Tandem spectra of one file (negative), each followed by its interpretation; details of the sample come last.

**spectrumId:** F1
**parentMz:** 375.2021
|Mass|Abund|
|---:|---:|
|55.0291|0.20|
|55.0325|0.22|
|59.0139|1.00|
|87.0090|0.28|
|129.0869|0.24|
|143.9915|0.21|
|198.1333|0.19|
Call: Composition C18H31O8-; not identified further. This scan alone may not settle the call. Estimated probability 0.96. The spectrum may be mixed. Elutes at 1580 s. CE 30.
Peaks: m/z 59.0139 C2H3O2-; m/z 87.0090 C3H3O3-

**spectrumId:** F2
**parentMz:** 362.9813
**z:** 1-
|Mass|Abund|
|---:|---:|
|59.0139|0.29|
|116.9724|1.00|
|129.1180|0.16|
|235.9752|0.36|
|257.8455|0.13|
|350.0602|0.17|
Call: Likely inorganic or metal-containing ion. Estimated probability 0.80. The spectrum may be mixed. Elutes at 1580 s. CE 30.

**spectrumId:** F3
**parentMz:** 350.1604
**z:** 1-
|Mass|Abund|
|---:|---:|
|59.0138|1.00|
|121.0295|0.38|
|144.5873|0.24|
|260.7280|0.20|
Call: Tentative composition C18H24NO6-. Estimated probability 0.80. Elutes at 1580 s. CE 30.
Peaks: m/z 59.0138 C2H3O2-; m/z 121.0295 C7H5O2-

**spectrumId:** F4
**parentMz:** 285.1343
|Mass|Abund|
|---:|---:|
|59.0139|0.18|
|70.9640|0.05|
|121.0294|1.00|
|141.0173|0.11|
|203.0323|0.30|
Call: Tentative composition C14H21O6-. Estimated probability 0.55. The spectrum may be mixed. Elutes at 1580 s. CE 30.
Peaks: m/z 59.0139 C2H3O2-; m/z 121.0294 C7H5O2- (C7H16O4 lost)

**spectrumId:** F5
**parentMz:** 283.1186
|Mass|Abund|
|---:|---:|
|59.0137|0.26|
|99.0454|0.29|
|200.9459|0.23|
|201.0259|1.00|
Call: Tentative composition C14H19O6-. Another ion of the same compound would help confirm this. The spectrum may be mixed. Elutes at 1580 s. CE 30.

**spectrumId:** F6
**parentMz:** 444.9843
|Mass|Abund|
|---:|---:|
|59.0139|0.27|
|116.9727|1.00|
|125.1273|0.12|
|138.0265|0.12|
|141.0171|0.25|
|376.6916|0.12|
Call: Likely inorganic or metal-containing ion. This scan alone may not settle the call. Estimated probability 0.78. The spectrum may be mixed. Elutes at 1580 s. CE 30.

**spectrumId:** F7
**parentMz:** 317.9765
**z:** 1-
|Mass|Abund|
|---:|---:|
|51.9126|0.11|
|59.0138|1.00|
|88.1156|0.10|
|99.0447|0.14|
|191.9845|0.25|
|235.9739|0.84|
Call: Reads as salt cluster ion (C6H11NO8PNaK-). This scan alone may not settle the call. Estimated probability 0.93. Elutes at 1581 s. CE 30.

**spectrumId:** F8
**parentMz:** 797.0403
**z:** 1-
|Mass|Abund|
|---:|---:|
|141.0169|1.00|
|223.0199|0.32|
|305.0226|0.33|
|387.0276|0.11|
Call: Reads as salt cluster ion (C20H30O20Na9-). Estimated probability 0.54. Elutes at 1581 s. CE 30.

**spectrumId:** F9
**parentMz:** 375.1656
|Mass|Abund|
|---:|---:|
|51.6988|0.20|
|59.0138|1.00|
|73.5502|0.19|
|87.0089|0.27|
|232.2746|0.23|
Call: Tentative composition C17H27O9-. Estimated probability 0.81. The spectrum may be mixed. Elutes at 1581 s. CE 30.
Peaks: m/z 59.0138 C2H3O2-; m/z 87.0089 C3H3O3-

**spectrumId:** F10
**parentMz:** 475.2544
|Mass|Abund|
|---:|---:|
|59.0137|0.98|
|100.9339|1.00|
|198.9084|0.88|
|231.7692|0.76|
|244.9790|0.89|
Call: Tentative composition C23H39O10-. Another ion of the same compound would help confirm this. Much of the strong signal is not assigned to this ion. The spectrum may be mixed. Elutes at 1581 s. CE 30.

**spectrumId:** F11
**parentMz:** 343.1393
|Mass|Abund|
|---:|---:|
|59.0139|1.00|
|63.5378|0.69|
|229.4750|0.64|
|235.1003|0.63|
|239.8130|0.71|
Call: Tentative composition C16H23O8-. Much of the strong signal is not assigned to this ion. The spectrum may be mixed. Elutes at 1581 s. CE 30.

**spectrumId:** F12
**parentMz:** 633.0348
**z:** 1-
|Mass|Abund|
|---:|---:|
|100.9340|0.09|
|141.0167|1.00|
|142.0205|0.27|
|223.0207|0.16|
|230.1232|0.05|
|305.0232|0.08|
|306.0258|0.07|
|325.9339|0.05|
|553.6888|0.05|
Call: Reads as salt cluster ion (C16H24O16Na7-). Estimated probability 0.53. Elutes at 1581 s. CE 30.

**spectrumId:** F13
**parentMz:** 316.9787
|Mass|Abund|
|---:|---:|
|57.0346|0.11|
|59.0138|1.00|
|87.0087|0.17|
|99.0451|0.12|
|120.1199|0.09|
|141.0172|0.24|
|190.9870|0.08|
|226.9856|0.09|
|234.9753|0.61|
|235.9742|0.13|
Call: Reads as salt cluster ion (C2H11O9Na6-). Estimated probability 0.93. The spectrum may be mixed. Elutes at 1581 s. CE 30.

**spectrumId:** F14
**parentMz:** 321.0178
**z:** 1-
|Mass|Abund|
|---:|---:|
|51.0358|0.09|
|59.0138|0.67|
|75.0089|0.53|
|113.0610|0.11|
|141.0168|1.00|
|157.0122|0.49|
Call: No annotation. The spectrum may be mixed. Elutes at 1581 s. CE 30.

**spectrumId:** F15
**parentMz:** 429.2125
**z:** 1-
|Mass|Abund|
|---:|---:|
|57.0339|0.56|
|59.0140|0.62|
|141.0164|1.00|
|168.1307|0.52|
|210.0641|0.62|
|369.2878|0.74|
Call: Tentative composition C21H33O9-. Another ion of the same compound would help confirm this. Much of the strong signal is not assigned to this ion. The spectrum may be mixed. Elutes at 1581 s. CE 30.

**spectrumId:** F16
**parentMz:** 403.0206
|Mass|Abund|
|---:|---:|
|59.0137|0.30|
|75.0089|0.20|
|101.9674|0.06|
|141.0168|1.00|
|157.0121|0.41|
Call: No annotation. The spectrum may be mixed. Elutes at 1582 s. CE 30.

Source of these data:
Sample origin: Caenorhabditis elegans
Mass spectrometer: Thermo Orbitrap ID-X Tribrid
Study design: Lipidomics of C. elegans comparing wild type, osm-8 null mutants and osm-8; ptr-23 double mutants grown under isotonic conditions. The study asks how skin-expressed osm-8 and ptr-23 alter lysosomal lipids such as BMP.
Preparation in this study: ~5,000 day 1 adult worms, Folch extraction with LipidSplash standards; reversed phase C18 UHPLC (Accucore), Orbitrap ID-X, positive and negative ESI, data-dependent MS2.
Time: day 1 adult
Method: negative mode lipidomics, C18
Genotype: osm-8(dr170) mutant
Medium: NGM plates with OP50, 51 mM NaCl
Material: whole worms (day 1 adults)
Study: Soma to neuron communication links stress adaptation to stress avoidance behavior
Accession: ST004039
